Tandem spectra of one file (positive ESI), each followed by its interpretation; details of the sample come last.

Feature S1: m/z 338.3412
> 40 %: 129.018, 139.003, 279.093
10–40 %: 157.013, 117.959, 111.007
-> Composition C22H44NO+; not identified further. A better scan would help confirm this. Much of the strong signal is not assigned to this ion. Retention time: 5.4 min.

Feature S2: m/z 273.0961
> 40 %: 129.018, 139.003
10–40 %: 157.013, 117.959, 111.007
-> Likely formula C12H16O7 ([M+H]+, ion C12H17O7+). Likely class: Carboxylic acids and derivatives. Confidence 0.76. Retention time: 5.4 min.
Assigned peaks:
111.007 C5H3O3+ loss of C7H14O4
129.018 C5H5O4+ loss of C7H12O3
157.013 C6H5O5+ loss of C6H12O2

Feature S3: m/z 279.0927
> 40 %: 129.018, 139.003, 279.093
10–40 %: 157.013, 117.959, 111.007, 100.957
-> No confident formula. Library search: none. Retention time: 5.4 min.

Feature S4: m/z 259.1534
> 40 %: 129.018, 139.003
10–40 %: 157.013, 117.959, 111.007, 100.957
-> By mass alone: 129.018 C5H5O4+. No confident formula. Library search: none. Retention time: 5.4 min.

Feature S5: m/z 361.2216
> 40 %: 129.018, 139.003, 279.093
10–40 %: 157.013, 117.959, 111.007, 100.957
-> Likely Tributyl citrate, CCCCOC(=O)CC(O)(CC(=O)OCCCC)C(=O)OCCCC (C18H32O7, [M+H]+). Likely class: Carboxylic acids and derivatives. Confidence 0.75. Retention time: 5.4 min.
Chance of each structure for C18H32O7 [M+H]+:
0.75 Tributyl citrate, CCCCOC(=O)CC(O)(CC(=O)OCCCC)C(=O)OCCCC
0.05 dibutyl 2-(1-butylperoxyethenyl)-2-hydroxybutanedioate, C=C(OOCCCC)C(O)(CC(=O)OCCCC)C(=O)OCCCC
0.04 tris(2-methylpropyl) 2-hydroxypropane-1,2,3-tricarboxylate, CC(C)COC(=O)CC(O)(CC(=O)OCC(C)C)C(=O)OCC(C)C
0.16 not listed
Assigned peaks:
111.007 C5H3O3+
129.018 C5H5O4+
157.013 C6H5O5+

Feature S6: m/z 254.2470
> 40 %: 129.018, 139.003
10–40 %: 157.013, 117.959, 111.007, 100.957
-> Ion formula probably C16H32NO+. A better scan would help confirm this. Much of the strong signal is not assigned to this ion. Retention time: 5.4 min.

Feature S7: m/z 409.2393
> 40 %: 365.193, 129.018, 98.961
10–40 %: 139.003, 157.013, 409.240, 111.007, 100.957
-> By mass alone: 157.013 C6H5O5+, 129.018 C5H5O4+, 111.007 C5H3O3+. No confident formula. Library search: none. Retention time: 5.4 min.

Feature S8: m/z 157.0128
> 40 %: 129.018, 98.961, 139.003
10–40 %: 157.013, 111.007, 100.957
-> Likely formula C6H4O5 ([M+H]+, ion C6H5O5+). Confidence 0.88. Retention time: 5.5 min.
Chance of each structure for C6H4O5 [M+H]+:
0.39 (5-hydroxy-4-oxopyran-2-yl) formate, O=COc1cc(=O)c(O)co1
0.09 6-hydroxy-1,6-dihydrofuro[3,4-c]furan-3,4-dione, O=C1OCC2=C1C(=O)OC2O
0.08 6-ethylidene-1,4-dioxane-2,3,5-trione, CC=C1OC(=O)C(=O)OC1=O
0.44 not listed
Assigned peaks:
111.007 C5H3O3+ loss of CH2O2
129.018 C5H5O4+ loss of CO
157.013 C6H5O5+ precursor

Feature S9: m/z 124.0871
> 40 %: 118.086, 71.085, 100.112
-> Ion formula probably C6H10N3+. A better scan would help confirm this. Much of the strong signal is not assigned to this ion. Retention time: 5.8 min.

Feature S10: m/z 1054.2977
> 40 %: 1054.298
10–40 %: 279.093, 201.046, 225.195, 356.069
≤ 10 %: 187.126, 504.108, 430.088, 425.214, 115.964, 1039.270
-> Likely siloxane background ion. A better scan would help confirm this. Confidence 0.93. Retention time: 6.0 min.

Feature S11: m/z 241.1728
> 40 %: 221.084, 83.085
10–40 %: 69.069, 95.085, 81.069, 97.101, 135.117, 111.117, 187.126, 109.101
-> By mass alone: 135.117 C10H15+, 111.117 C8H15+, 109.101 C8H13+, 97.101 C7H13+, 95.085 C7H11+, 83.085 C6H11+, 81.069 C6H9+. No confident formula. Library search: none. Retention time: 6.2 min.

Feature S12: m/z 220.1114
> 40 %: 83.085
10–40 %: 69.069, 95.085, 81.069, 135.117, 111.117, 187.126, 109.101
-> By mass alone: 111.117 C8H15+, 109.101 C8H13+, 95.085 C7H11+, 83.085 C6H11+, 81.069 C6H9+. No confident formula. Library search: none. Retention time: 6.2 min.

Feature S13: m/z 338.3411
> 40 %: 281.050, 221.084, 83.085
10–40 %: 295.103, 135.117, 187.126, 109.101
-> Likely siloxane background ion. Confidence 0.95. Retention time: 6.2 min.

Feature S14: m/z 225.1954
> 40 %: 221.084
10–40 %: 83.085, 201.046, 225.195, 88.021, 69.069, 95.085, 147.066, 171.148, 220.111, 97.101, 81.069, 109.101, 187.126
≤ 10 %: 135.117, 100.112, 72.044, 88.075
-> By mass alone: 135.117 C10H15+, 109.101 C8H13+, 100.112 C6H14N+, 97.101 C7H13+, 95.085 C7H11+, 88.075 C4H10NO+, 83.085 C6H11+, 81.069 C6H9+. No confident formula. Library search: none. Retention time: 6.3 min.

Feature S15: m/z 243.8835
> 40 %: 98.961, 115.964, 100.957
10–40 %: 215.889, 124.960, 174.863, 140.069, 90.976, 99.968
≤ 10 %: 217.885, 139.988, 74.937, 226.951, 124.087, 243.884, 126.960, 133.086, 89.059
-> Likely inorganic or metal-containing ion. Confidence 0.80. Retention time: 6.4 min.

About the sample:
Instrument: SYNAPT G2-Si
Run type: blank
Method: SYNAPT G2-Si, ion mobility LC-MS
Data set: Evaluation of Ion Mobility Spectrometry for Improving Constitutional Assignment in Natural Products Mixtures
